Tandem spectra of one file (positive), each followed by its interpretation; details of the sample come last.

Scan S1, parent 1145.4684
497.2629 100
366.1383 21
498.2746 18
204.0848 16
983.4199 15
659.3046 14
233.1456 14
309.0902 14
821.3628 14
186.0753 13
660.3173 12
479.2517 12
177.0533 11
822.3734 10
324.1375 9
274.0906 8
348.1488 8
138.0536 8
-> Losses from the precursor: C6H10O5 to 983.4199, C12H20O10 to 821.3628. RT 2.9 min.

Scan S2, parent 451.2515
157.1341 100 C8H17N2O+
311.1342 35 C13H19N4O5+ loss of C7H17NaO
258.1054 28 C8H17N3NaO5+ loss of C12H19NO
86.0973 19 C5H12N+
185.1301 18
329.1453 16 C13H21N4O6+ loss of C7H15Na
147.1122 14 C6H15N2O2+
129.1015 14 C6H13N2O+
240.1031 13
158.1327 12
265.1585 12
283.1414 11
258.1416 10 C9H21N3NaO4+ loss of C11H15NO2
243.1315 10 C9H20N2NaO4+
389.2332 10
414.2389 10
276.1567 9
215.1397 9
-> Ion formula probably C20H36N4NaO6+. This ion alone may not settle the call. (p = 0.68). RT 3.2 min.

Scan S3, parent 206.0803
130.0654 100 C9H8N+ loss of C2H4O3
142.0642 17 C10H8N+ loss of CH2O2 + H2O
115.0562 14
103.0534 14 C8H7+ loss of C3H5NO3
131.0751 14
118.0671 13
91.0540 9 C7H7+ loss of C4H5NO3
143.0693 9
117.0650 8
98.9752 7
132.0714 7
132.0215 6
93.0601 5
144.0389 5
95.0850 5
116.0598 5
116.0387 5
143.0507 5
-> Ion formula probably C11H12NO3+. The call may need more than this one scan. (p = 0.63). RT 3.3 min.
Chance of each structure for C11H11NO3 [M+H]+: Indolelactic acid, O=C(O)C(O)Cc1c[nH]c2ccccc12 (0.30); 2-hydroxy-3-(1H-indol-6-yl)propanoic acid, O=C(O)C(O)Cc1ccc2cc[nH]c2c1 (0.05); 2-hydroxy-3-(1H-indol-5-yl)propanoic acid, O=C(O)C(O)Cc1ccc2[nH]ccc2c1 (0.03); not listed (0.62)

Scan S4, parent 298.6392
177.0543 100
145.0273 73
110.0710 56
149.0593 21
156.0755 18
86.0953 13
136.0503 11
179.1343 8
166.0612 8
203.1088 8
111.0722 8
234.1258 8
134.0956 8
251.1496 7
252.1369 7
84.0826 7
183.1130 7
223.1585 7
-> No confident match or formula. RT 3.4 min.

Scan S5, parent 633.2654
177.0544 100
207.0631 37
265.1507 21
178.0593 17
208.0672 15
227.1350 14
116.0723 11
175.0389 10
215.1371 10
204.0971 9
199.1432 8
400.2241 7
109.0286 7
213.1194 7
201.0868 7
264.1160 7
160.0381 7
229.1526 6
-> By mass alone: 109.0286 C6H5O2+. RT 3.7 min.

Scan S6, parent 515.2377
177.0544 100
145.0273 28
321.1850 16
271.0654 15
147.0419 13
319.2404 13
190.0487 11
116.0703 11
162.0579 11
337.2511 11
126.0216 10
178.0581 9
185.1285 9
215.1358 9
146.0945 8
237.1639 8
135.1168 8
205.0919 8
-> By mass alone: 135.1168 C10H15+, 116.0703 C5H10NO2+. RT 4.1 min.

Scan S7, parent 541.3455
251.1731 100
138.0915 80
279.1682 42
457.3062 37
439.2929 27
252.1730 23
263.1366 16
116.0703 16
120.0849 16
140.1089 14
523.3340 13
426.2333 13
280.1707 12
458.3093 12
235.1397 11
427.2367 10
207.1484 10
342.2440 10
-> Losses from the precursor: H2O to 523.3340. By mass alone: 138.0915 C8H12NO+, 116.0703 C5H10NO2+. RT 5.1 min.

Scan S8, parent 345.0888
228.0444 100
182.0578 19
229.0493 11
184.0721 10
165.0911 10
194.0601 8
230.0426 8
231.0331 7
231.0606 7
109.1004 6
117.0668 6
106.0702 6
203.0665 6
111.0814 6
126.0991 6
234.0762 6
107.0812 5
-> By mass alone: 109.1004 C8H13+, 107.0812 C3H11N2O2+. RT 5.2 min.

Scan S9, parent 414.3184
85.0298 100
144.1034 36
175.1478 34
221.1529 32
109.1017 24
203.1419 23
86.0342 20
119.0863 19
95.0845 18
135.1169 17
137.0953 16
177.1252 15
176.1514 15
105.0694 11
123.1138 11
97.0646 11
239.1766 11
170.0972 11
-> Ion formula probably C23H44NO5+. This scan alone may not settle the call. RT 5.5 min.

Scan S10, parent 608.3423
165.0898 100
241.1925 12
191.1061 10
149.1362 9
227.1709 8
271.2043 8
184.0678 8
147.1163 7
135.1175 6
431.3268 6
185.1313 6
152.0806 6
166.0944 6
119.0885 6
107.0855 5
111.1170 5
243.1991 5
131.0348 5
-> By mass alone: 147.1163 C11H15+, 135.1175 C10H15+, 111.1170 C8H15+, 107.0855 C8H11+. RT 6.2 min.

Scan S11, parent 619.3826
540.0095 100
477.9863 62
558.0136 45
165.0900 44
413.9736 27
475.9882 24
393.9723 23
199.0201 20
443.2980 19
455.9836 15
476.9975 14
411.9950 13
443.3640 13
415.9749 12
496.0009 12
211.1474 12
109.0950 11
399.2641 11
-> Ion formula probably C35H55O9+. Much of the strong signal is not assigned to this ion. RT 7.6 min.

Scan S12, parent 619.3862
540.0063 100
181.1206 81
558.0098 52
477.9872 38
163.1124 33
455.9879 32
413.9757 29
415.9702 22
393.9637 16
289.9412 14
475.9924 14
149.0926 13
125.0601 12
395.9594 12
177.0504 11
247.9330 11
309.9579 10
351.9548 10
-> By mass alone: 163.1124 C11H15O+, 125.0601 C7H9O2+. RT 9.2 min.

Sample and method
Organism or sample type: Mus musculus
MS platform: maXis
Study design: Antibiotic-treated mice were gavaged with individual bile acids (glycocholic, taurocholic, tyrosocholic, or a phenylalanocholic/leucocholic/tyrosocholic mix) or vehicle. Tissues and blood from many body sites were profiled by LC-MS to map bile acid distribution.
Sample: health: healthy; background: antibiotic treated (ampicillin, vancomycin, neomycin, metronidazole); treatment: gavage of Taurocholic acid; method: C18 reverse phase, ESI positive, maXis Impact HD; material: feces; extract: methanol-water (7:3)
Project: Antibiotic Mice All Tissue
